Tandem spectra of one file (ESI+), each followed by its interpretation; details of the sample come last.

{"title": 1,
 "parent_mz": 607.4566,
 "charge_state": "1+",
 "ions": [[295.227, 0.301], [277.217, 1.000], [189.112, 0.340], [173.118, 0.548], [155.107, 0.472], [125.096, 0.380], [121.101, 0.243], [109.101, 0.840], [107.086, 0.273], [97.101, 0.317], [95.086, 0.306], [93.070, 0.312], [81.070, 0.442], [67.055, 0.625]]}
Ion formula probably C36H63O7+. This ion alone may not settle the call. RT 11.4 min.
Fragment ions: 295.227: C18H31O3+; 277.217: C18H29O2+; 189.112: C9H17O4+; 173.118: C9H17O3+; 155.107: C9H15O2+; 125.096: C8H13O+; 121.101: C9H13+; 109.101: C8H13+; 107.086: C8H11+; 97.101: C7H13+; 95.086: C7H11+; 93.070: C7H9+; 81.070: C6H9+; 67.055: C5H7+

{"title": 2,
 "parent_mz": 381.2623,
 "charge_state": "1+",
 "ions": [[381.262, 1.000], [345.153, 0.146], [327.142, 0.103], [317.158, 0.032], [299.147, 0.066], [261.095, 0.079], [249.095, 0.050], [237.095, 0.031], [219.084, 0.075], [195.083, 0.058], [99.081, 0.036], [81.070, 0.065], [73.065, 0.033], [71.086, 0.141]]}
Ion formula probably C20H38NaO5+. This ion alone may not settle the call. RT 11.4 min.

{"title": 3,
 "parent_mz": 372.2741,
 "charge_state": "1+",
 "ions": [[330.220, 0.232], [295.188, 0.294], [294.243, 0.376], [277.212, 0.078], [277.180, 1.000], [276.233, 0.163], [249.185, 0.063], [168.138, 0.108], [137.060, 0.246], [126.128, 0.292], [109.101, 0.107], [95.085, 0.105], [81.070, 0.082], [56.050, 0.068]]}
By mass alone: 168.138 C10H18NO+, 126.128 C8H16N+, 109.101 C8H13+, 95.085 C7H11+, 81.070 C6H9+, 56.050 C3H6N+. Formula candidates: C20H38NO5+ (score 0.32, explains 70%). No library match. RT 11.5 min.

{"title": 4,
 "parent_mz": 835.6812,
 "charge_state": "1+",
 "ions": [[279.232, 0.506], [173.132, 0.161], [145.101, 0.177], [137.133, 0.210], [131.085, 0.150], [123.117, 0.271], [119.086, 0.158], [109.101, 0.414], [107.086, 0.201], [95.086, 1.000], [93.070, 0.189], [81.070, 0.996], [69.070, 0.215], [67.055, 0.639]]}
By mass alone: 173.132 C13H17+, 145.101 C11H13+, 137.133 C10H17+, 131.085 C10H11+, 123.117 C9H15+, 119.086 C9H11+, 109.101 C8H13+, 107.086 C8H11+, 95.086 C7H11+, 93.070 C7H9+, 81.070 C6H9+, 69.070 C5H9+, 67.055 C5H7+. No formula scored well. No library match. RT 11.8 min.

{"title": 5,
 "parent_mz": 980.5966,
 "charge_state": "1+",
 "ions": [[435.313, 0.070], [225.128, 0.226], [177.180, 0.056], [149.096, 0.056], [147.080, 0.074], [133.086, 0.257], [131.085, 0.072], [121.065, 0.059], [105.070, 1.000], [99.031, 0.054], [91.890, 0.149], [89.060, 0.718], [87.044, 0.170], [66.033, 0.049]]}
By mass alone: 149.096 C10H13O+, 133.086 C6H13O3+, 131.085 C10H11+, 121.065 C8H9O+, 105.070 C8H9+, 89.060 C4H9O2+, 87.044 C4H7O2+. Possible markers: 133.086 (polyethylene glycol unit), 89.060 (polyethylene glycol unit). No formula scored well. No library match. RT 11.8 min.

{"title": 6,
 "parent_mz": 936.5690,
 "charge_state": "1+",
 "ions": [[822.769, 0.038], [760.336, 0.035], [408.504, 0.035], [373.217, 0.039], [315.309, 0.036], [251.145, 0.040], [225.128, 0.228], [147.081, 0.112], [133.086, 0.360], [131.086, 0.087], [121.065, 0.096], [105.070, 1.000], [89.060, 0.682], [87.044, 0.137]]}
Ion formula probably C50H82NO15+. RT 11.8 min.
Fragment ions: 225.128: C16H17O+; 147.081: C10H11O+; 133.086: C6H13O3+; 131.086: C10H11+; 121.065: C8H9O+; 105.070: C8H9+; 89.060: C4H9O2+; 87.044: C4H7O2+

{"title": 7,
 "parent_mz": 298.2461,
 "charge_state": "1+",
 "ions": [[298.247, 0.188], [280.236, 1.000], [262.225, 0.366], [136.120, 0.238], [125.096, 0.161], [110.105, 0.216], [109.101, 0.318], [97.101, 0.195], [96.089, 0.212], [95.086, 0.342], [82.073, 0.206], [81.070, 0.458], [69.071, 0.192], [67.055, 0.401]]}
Composition C18H33O3+; not identified further. What was isolated is the M+1 isotope of that ion. RT 12.1 min.

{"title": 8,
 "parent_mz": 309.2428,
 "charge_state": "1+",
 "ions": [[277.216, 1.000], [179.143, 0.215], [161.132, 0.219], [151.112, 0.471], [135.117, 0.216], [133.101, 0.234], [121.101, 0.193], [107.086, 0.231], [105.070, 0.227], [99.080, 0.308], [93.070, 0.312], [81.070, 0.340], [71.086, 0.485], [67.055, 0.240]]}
Likely the lipid FA 18:3;O methyl ester (C19H32O3, [M+H]+). RT 12.4 min.
Fragment ions: 277.216: C18H29O2+; 179.143: C12H19O+; 161.132: C12H17+; 151.112: C10H15O+; 135.117: C10H15+; 133.101: C10H13+; 121.101: C9H13+; 107.086: C8H11+; 105.070: C8H9+; 99.080: C6H11O+; 93.070: C7H9+; 81.070: C6H9+; 71.086: C5H11+; 67.055: C5H7+

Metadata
Source given for the study: 818|Bacteroides thetaiotaomicron
Mass spectrometer: Q Exactive
Sample metadata: method: C18 reverse phase, positive mode, Q Exactive; treatment: Tomato extract; time: 72 h; extract: C18 SPE, methanol-water (1:1); medium: PSB
Dataset: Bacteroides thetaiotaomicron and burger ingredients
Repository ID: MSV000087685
